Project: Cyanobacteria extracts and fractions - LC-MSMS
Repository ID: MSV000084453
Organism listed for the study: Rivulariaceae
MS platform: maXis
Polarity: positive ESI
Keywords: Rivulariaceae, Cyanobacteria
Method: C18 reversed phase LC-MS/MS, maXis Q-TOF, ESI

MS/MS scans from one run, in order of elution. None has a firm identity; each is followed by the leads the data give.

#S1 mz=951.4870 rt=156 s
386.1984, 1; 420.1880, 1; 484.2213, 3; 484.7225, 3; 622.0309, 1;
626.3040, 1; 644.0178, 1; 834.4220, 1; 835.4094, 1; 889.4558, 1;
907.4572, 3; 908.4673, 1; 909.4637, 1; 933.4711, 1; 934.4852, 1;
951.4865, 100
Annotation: Losses from the precursor: H2O to 933.4711, C2H2O to 909.4637, HNCO to 908.4673. Formula: undetermined. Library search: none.

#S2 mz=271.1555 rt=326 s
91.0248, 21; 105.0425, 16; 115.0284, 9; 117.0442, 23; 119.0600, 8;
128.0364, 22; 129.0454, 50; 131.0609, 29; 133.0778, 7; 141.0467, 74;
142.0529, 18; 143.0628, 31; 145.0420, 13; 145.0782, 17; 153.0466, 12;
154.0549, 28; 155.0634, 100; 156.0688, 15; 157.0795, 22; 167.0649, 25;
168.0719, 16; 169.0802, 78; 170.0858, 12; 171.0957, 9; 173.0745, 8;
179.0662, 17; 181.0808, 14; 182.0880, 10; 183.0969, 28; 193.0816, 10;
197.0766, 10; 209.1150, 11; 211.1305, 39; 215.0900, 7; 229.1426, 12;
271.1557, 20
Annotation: Losses from the precursor: C2H2O to 229.1426, C2H4O2 to 211.1305. Formula: undetermined. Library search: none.

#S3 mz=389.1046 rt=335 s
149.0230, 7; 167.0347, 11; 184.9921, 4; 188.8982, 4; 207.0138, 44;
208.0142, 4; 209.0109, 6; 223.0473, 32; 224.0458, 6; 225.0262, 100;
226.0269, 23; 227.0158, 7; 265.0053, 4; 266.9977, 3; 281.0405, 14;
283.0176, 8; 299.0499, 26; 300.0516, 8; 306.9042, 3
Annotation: Formula candidates: C15H21N2O8S+ (score 0.15, explains 89%). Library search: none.
